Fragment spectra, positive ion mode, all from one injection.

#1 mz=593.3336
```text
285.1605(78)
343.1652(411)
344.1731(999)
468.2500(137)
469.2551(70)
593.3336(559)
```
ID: C33H45N4O6+; most likely C33H44N4O6 as [M+H]+. No structure assigned. It comes off at 4.1 min.
Chance of each structure for C33H44N4O6 [M+H]+: CCC1=C(C)C(Cc2[nH]c(C=C3N=C(CC4NC(=O)C(C)C4CC)C(C)=C3CCC(=O)O)c(CCC(=O)O)c2C)NC1=O (in silico): 0.16 | something else: 0.84
Annotated peaks: 285.1605 C17H21N2O2+ | 343.1652 C19H23N2O4+ | 344.1731 C19H24N2O4+• | 468.2500 C26H34N3O5+ | 593.3336 C33H45N4O6+ (precursor)

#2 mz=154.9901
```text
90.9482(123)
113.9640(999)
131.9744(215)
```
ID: Likely inorganic or metal-containing ion. It comes off at 3.9 min.

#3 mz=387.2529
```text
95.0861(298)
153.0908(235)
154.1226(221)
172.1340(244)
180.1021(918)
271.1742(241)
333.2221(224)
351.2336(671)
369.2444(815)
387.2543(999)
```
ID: The ion is C24H35O4+. It comes off at 4.2 min.
Chance of each structure: CC(CCC(=O)O)C1CCC2C3C(O)CC4CC(O)CCC4(C)C3C(=O)C(O)C12C as [M+H-2H2O]+: 0.08 | CC(CCC(=O)O)C1CCC2C3C(=O)C(O)C4CC(O)CCC4(C)C3CC(O)C12C as [M+H-2H2O]+: 0.05 | 3a-7,12-diketo-cholanic-acid, CC(CCC(=O)O)C1CCC2C3C(=O)CC4CC(O)CCC4(C)C3CC(=O)C12C as [M+H-H2O]+: 0.03 | something else: 0.84
Annotated peaks: 95.0861 C7H11+ | 153.0908 C9H13O2+ | 333.2221 C24H29O+ loss of 3 H2O | 351.2336 C24H31O2+ loss of 2 H2O | 369.2444 C24H33O3+ loss of H2O | 387.2543 C24H35O4+ (precursor)

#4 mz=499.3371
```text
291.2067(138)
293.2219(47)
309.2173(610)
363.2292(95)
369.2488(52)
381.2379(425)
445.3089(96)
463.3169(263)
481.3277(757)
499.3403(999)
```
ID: Precursor loses H2O to 481.3277, 2 H2O to 463.3169. No confident formula. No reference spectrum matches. It comes off at 4.0 min.

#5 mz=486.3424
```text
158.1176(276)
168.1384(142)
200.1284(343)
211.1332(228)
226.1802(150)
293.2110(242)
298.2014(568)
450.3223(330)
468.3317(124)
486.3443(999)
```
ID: Tentative composition C26H48NO7+. This scan alone may not settle the call. It comes off at 4.2 min.
Annotated peaks: 158.1176 C8H16NO2+ | 168.1384 C10H18NO+ | 200.1284 C10H18NO3+ | 211.1332 C12H19O3+ | 226.1802 C13H24NO2+ | 293.2110 C18H29O3+ | 298.2014 C16H28NO4+ | 450.3223 C26H44NO5+ loss of 2 H2O | 468.3317 C26H46NO6+ loss of H2O | 486.3443 C26H48NO7+ (precursor)

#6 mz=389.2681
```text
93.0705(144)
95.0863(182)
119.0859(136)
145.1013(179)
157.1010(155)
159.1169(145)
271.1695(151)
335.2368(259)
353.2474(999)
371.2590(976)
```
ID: [M+H-2H2O]+ of C24H40O6; probably CC(CCC(=O)O)C1CCC2C3C(O)C(O)C4CC(O)CCC4(C)C3CC(O)C12C or a near isomer. Likely class: Steroids and steroid derivatives. It comes off at 4.2 min.
Chance of each structure: 3beta,7alpha,12alpha-Trihydroxychol-5-en-24-oic Acid, CC(CCC(=O)O)C1CCC2C3C(O)C=C4CC(O)CCC4(C)C3CC(O)C12C as [M+H-H2O]+: 0.11 | CC(CCC(=O)O)C1CCC2C3C(O)C(O)C4CC(O)CCC4(C)C3CC(O)C12C as [M+H-2H2O]+: 0.05 | CC(CCC(=O)O)C1CCC2C3C(=O)C(O)C4CC(O)CCC4(C)C3CCC12C as [M+H-H2O]+: 0.04 | something else: 0.80
Annotated peaks: 93.0705 C7H9+ | 95.0863 C7H11+ | 119.0859 C9H11+ | 145.1013 C11H13+ | 157.1010 C12H13+ | 159.1169 C12H15+ | 271.1695 C18H23O2+ | 335.2368 C24H31O+ loss of 3 H2O | 353.2474 C24H33O2+ loss of 2 H2O | 371.2590 C24H35O3+ loss of H2O

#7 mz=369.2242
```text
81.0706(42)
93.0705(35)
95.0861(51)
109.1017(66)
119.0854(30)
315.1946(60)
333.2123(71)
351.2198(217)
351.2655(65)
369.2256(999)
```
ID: Precursor loses 3 H2O to 315.1946. Small ions: 119.0854 C9H11+, 109.1017 C8H13+, 95.0861 C7H11+, 93.0705 C7H9+, 81.0706 C6H9+. No confident formula. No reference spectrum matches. It comes off at 4.2 min.

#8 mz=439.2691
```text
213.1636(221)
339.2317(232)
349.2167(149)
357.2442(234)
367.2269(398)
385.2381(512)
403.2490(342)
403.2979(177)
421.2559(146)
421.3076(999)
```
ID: C24H39O7+; most likely C24H38O7 as [M+H]+. No structure assigned. Likely class: Steroids and steroid derivatives. It comes off at 4.3 min.
Annotated peaks: 213.1636 C16H21+ | 339.2317 C23H31O2+ | 349.2167 C24H29O2+ loss of H10O5 | 357.2442 C23H33O3+ loss of CH6O4 | 367.2269 C24H31O3+ loss of H8O4 | 385.2381 C24H33O4+ loss of 3 H2O | 403.2490 C24H35O5+ loss of 2 H2O

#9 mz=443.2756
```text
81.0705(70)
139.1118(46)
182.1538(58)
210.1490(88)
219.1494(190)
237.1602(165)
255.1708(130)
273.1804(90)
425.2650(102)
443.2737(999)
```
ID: Formula candidates: C22H39N2O7+ 0.56. Top candidate: [M+H]+ of C22H38N2O7. Under C22H39N2O7+: fragments: 425.2650 C22H37N2O6+, 255.1708 C13H23N2O3+, 237.1602 C13H21N2O2+, 219.1494 C13H19N2O+, 210.1490 C12H20NO2+, 182.1538 C11H20NO+, 139.1118 C9H15O+, 81.0705 C6H9+. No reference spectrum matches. It comes off at 4.1 min.

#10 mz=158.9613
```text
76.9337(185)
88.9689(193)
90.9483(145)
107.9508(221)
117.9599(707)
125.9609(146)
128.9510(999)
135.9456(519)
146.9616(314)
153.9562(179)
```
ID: Likely inorganic or metal-containing ion. It comes off at 4.1 min.

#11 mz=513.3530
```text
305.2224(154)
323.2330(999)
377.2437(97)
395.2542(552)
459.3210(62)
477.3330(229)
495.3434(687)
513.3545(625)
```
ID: Tentative composition C27H49N2O7+. It comes off at 4.2 min.
Annotated peaks: 305.2224 C18H29N2O2+ | 323.2330 C18H31N2O3+ | 395.2542 C21H35N2O5+ | 477.3330 C27H45N2O5+ loss of 2 H2O | 495.3434 C27H47N2O6+ loss of H2O | 513.3545 C27H49N2O7+ (precursor)

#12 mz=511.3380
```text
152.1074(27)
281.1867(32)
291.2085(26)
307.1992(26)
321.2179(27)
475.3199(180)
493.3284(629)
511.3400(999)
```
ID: Tentative composition C27H47N2O7+. It comes off at 4.0 min.
Annotated peaks: 152.1074 C9H14NO+ | 281.1867 C15H25N2O3+ | 291.2085 C17H27N2O2+ | 321.2179 C18H29N2O3+ | 493.3284 C27H45N2O6+ loss of H2O | 511.3400 C27H47N2O7+ (precursor)

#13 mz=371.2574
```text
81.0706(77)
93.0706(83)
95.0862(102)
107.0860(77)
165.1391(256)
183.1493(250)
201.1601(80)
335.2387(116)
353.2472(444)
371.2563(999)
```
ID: Precursor loses H2O to 353.2472. Small ions: 165.1391 C10H17N2+, 107.0860 C8H11+, 95.0862 C7H11+, 93.0706 C7H9+, 81.0706 C6H9+. No confident formula. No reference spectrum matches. It comes off at 4.3 min.

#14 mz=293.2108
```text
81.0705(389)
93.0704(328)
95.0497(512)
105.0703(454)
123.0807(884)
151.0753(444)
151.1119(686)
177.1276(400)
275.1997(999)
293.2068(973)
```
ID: Small ions: 151.1119 C10H15O+, 123.0807 C8H11O+, 105.0703 C8H9+, 95.0497 C6H7O+, 93.0704 C7H9+, 81.0705 C6H9+. No confident formula. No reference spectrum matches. It comes off at 4.0 min.

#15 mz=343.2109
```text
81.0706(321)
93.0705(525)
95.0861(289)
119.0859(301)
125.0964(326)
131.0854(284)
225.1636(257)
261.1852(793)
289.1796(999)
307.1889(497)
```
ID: C18H31O6+; most likely C18H30O6 as [M+H]+. No structure assigned. It comes off at 4.1 min.
Annotated peaks: 81.0706 C6H9+ | 93.0705 C7H9+ | 95.0861 C7H11+ | 119.0859 C9H11+ | 125.0964 C8H13O+ | 131.0854 C10H11+ | 225.1636 C17H21+ | 261.1852 C17H25O2+ loss of CH6O4

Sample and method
Sample origin: Mus musculus
MS platform: Q Exactive
Study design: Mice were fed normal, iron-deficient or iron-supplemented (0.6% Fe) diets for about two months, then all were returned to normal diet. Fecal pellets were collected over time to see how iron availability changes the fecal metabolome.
Run details: health: healthy; method: C18 reverse phase, ESI positive, Q Exactive, microflow; diet phase: returned to normal diet; material: feces; treatment: iron-supplemented diet (0.6% Fe); extract: methanol-water (4:1); time: day 75
Project: 09182020 Mouse diet study microflow
Tags: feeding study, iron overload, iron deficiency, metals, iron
